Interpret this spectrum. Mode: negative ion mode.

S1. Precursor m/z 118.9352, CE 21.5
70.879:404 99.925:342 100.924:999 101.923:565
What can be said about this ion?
Likely inorganic or metal-containing ion. Estimated probability 0.80. The spectrum may be mixed. tR 8.5 min.

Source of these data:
Organism: Solanum lycopersicum
MS platform: Thermo Q Exactive Plus Orbitrap
Study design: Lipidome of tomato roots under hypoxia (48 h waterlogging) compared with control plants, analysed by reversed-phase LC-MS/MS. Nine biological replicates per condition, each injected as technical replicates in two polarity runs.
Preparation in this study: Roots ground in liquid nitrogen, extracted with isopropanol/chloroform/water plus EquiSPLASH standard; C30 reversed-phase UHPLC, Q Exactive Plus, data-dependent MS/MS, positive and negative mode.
Treatment: control (no waterlogging)
Strain: Moneymaker
Method: C30 reversed phase, negative mode
Extract: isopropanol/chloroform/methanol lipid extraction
Material: roots
Title: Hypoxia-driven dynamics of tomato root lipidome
